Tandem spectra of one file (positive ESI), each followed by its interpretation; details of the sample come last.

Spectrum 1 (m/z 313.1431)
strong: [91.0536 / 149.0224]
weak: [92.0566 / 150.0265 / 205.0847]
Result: Tentatively Benzyl butyl phthalate, CCCCOC(=O)c1ccccc1C(=O)OCc1ccccc1 or a related isomer (C19H20O4, [M+H]+). Eluted at 5.0 min.
Ranked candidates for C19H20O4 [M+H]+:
  Benzyl butyl phthalate, CCCCOC(=O)c1ccccc1C(=O)OCc1ccccc1 0.66
  something else 0.34
Peak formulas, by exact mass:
  91.0536: C7H7+
  149.0224: C8H5O3+
  205.0847: C12H13O3+

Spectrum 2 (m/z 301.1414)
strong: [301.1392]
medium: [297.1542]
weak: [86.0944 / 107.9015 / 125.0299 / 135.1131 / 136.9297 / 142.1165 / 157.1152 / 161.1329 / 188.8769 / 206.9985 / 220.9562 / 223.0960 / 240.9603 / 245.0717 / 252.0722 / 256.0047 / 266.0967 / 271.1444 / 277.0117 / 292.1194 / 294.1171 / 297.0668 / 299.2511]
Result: Composition C16H22NaO4+; not identified further. This ion alone may not settle the call. Eluted at 5.1 min.

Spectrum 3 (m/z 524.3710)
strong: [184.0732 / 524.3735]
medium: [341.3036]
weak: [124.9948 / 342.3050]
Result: Formula candidates: C26H55NO7P+ (score 0.62, explains 64%). Assuming C26H55NO7P+: peaks explained: 341.3036 C21H41O3+, 184.0732 C5H15NO4P+. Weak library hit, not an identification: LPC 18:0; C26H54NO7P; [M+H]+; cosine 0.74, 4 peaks. Eluted at 5.2 min.

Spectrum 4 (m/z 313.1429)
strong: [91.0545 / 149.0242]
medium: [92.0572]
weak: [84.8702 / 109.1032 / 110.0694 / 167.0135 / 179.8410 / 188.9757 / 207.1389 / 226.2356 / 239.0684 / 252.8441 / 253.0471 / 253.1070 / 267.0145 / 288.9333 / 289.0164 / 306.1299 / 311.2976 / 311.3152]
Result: Likely Benzyl butyl phthalate, CCCCOC(=O)c1ccccc1C(=O)OCc1ccccc1 or a close isomer (C19H20O4, [M+H]+). This scan alone may not settle the call. Eluted at 5.0 min.
Ranked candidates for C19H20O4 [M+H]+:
  Benzyl butyl phthalate, CCCCOC(=O)c1ccccc1C(=O)OCc1ccccc1 0.85
  something else 0.15
Peak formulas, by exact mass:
  91.0545: C7H7+

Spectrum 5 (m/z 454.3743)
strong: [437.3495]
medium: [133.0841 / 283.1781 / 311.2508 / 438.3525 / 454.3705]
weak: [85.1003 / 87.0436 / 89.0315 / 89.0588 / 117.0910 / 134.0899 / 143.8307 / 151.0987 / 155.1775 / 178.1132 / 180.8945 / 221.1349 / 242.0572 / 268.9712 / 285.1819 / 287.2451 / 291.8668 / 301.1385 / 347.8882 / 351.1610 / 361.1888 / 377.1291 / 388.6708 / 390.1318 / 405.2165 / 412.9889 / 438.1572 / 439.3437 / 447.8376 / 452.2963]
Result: Low-mass fragments fit 117.0910 C6H13O2+, 89.0588 C4H9O2+, 87.0436 C4H7O2+, 85.1003 C6H13+. Eluted at 5.1 min.

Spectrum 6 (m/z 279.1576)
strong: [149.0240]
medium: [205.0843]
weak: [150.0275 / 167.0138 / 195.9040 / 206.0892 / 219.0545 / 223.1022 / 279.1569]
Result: Composition C16H23O4+; not identified further. This scan alone may not settle the call. Eluted at 5.1 min.

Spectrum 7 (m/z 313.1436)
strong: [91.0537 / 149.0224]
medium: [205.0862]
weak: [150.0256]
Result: Tentatively Benzyl butyl phthalate, CCCCOC(=O)c1ccccc1C(=O)OCc1ccccc1 or a related isomer (C19H20O4, [M+H]+). Likely class: Benzene and substituted derivatives. Eluted at 5.0 min.
Ranked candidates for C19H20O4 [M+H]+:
  Benzyl butyl phthalate, CCCCOC(=O)c1ccccc1C(=O)OCc1ccccc1 0.66
  something else 0.34
Peak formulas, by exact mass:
  91.0537: C7H7+
  149.0224: C8H5O3+
  205.0862: C12H13O3+

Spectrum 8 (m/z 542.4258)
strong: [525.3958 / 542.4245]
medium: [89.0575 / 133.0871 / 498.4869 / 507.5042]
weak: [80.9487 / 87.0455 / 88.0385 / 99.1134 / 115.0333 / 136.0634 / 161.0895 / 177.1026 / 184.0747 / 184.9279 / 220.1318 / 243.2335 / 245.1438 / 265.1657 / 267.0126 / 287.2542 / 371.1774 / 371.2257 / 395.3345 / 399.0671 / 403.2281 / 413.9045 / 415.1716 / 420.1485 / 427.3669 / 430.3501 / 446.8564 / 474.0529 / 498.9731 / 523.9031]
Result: Best ion formula, uncertain: C27H60NO9+. Eluted at 5.1 min.

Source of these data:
Organism or sample type: Mus musculus
Acquired on: maXis
Health: autism spectrum disorder model
Data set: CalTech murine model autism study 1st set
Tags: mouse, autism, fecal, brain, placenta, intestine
